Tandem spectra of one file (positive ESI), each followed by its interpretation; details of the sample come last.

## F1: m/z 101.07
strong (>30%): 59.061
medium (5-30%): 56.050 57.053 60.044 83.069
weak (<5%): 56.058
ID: By mass alone: 60.044 C2H6NO+, 59.061 C2H7N2+, 56.050 C3H6N+. No confident formula. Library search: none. Eluted at 8.1 min.

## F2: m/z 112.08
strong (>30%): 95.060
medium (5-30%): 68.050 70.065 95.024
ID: No confident formula. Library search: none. Eluted at 8.2 min.

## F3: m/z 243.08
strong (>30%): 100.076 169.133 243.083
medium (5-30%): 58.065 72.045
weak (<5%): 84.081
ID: By mass alone: 100.076 C5H10NO+, 72.045 C3H6NO+, 58.065 C3H8N+. No confident formula. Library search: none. Eluted at 8.3 min.

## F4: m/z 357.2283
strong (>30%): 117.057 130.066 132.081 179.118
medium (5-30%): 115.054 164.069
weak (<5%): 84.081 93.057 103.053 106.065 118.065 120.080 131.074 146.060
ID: Possibly a dimer of the ion at 179.118. By mass alone: 132.081 C9H10N+, 115.054 C9H7+. No confident formula. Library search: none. Eluted at 8.3 min.

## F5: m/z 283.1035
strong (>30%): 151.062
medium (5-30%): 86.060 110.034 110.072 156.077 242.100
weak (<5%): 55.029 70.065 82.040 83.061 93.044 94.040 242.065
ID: By mass alone: 110.072 C5H8N3+, 110.034 C4H4N3O+, 86.060 C4H8NO+. Commonly read as 110.072 (histidine immonium), though other structures fit. No confident formula. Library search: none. Eluted at 8.3 min.

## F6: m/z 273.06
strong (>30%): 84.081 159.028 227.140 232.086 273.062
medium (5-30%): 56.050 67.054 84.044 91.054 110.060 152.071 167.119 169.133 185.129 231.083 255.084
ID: By mass alone: 110.060 C6H8NO+, 91.054 C7H7+, 84.044 C4H6NO+, 67.054 C5H7+, 56.050 C3H6N+. No confident formula. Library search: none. Eluted at 8.3 min.

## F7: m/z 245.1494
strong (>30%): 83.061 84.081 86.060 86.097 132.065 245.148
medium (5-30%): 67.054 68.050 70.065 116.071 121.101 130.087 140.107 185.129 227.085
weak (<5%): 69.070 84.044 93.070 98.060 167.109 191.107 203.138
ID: By mass alone: 140.107 C8H14NO+, 130.087 C6H12NO2+, 121.101 C9H13+, 116.071 C5H10NO2+, 86.097 C5H12N+, 86.060 C4H8NO+, 84.081 C5H10N+, 83.061 C4H7N2+, 70.065 C4H8N+, 68.050 C4H6N+, 67.054 C5H7+. Commonly read as 86.097 (leucine or isoleucine immonium), 84.081 (lysine or pipecolate immonium), 70.065 (proline immonium), though other structures fit. No confident formula. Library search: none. Eluted at 8.4 min.

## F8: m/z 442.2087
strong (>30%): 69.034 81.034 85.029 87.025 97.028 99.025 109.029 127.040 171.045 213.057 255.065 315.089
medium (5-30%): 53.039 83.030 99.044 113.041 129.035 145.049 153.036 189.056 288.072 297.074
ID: By mass alone: 145.049 C6H9O4+, 109.029 C6H5O2+, 99.044 C5H7O2+, 97.028 C5H5O2+, 85.029 C4H5O2+, 81.034 C5H5O+, 69.034 C4H5O+, 53.039 C4H5+. No confident formula. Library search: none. Eluted at 8.4 min.

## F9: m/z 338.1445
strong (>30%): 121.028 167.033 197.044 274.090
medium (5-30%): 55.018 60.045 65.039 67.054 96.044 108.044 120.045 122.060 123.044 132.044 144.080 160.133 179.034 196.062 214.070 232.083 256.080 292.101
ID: By mass alone: 160.133 C8H18NO2+, 123.044 C7H7O2+, 122.060 C7H8NO+, 108.044 C6H6NO+, 96.044 C5H6NO+, 67.054 C5H7+, 65.039 C5H5+, 60.045 C2H6NO+, 55.018 C3H3O+. No confident formula. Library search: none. Eluted at 8.4 min.

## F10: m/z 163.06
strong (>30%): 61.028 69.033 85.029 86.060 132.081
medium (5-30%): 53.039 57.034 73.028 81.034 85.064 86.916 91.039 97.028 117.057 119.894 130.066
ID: By mass alone: 97.028 C5H5O2+, 91.039 C3H7O3+, 86.060 C4H8NO+, 85.029 C4H5O2+, 73.028 C3H5O2+, 69.033 C4H5O+, 61.028 C2H5O2+, 57.034 C3H5O+, 53.039 C4H5+. No confident formula. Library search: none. Eluted at 8.5 min.

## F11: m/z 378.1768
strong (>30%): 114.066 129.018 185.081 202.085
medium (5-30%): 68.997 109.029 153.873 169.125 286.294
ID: By mass alone: 129.018 C5H5O4+, 114.066 C4H8N3O+, 109.029 C6H5O2+. No confident formula. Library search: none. Eluted at 8.6 min.

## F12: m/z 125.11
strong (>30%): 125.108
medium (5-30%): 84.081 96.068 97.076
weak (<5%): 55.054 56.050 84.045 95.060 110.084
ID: No confident formula. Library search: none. Eluted at 8.7 min.

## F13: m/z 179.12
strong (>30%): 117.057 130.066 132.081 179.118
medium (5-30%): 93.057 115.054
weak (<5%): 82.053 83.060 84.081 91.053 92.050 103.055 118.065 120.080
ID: By mass alone: 132.081 C9H10N+. No confident formula. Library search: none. Eluted at 8.7 min.

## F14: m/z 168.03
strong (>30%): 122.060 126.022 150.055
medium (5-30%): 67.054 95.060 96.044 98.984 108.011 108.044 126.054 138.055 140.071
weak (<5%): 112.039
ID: By mass alone: 108.044 C6H6NO+, 96.044 C5H6NO+. No confident formula. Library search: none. Eluted at 8.8 min.

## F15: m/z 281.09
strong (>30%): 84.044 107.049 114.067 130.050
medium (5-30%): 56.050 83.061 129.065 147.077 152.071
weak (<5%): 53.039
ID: By mass alone: 152.071 C8H10NO2+, 147.077 C5H11N2O3+, 130.050 C5H8NO3+, 129.065 C5H9N2O2+, 107.049 C7H7O+, 84.044 C4H6NO+, 83.061 C4H7N2+, 56.050 C3H6N+. Commonly read as 84.044 (glutamate or glutamine fragment), though other structures fit. No confident formula. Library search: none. Eluted at 8.8 min.

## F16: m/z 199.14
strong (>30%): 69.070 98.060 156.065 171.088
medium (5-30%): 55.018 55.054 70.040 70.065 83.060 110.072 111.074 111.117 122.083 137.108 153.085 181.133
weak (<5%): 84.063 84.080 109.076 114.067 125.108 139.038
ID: No confident formula. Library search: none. Eluted at 9.1 min.

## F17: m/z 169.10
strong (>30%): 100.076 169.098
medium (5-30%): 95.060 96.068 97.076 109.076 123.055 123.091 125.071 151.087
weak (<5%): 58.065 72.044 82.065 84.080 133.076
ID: No confident formula. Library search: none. Eluted at 9.1 min.

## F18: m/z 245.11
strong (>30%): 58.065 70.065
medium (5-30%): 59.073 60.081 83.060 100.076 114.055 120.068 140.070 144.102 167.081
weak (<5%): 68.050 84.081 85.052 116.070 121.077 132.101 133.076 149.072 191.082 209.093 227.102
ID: By mass alone: 144.102 C7H14NO2+, 100.076 C5H10NO+, 83.060 C4H7N2+, 70.065 C4H8N+, 60.081 C3H10N+, 58.065 C3H8N+. Commonly read as 70.065 (proline immonium), though other structures fit. No confident formula. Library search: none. Eluted at 9.3 min.

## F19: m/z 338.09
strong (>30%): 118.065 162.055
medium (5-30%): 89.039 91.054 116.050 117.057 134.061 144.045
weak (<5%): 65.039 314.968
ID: By mass alone: 118.065 C8H8N+, 116.050 C8H6N+, 91.054 C7H7+, 89.039 C7H5+. Commonly read as 91.054 (benzyl or tropylium), though other structures fit. No confident formula. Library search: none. Eluted at 9.4 min.

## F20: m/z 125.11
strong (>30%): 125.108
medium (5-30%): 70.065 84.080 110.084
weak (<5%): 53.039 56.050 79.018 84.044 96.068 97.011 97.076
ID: No confident formula. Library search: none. Eluted at 9.4 min.

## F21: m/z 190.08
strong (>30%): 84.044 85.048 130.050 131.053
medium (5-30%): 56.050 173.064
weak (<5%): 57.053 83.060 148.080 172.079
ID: No confident formula. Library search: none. Eluted at 9.7 min.

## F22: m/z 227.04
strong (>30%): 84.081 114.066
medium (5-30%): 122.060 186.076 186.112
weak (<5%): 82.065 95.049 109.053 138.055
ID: No confident formula. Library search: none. Eluted at 9.8 min.

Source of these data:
Organism: Homo sapiens
Mass spectrometer: Q Exactive
Preparation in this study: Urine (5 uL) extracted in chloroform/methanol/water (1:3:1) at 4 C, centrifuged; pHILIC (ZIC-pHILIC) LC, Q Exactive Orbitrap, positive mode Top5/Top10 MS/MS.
Sample metadata: clinical group: resistant hypertension patients; material: urine; method: pHILIC, Q Exactive, positive mode MS/MS; extract: chloroform/methanol/water (1:3:1); smoking: Smoker
Project: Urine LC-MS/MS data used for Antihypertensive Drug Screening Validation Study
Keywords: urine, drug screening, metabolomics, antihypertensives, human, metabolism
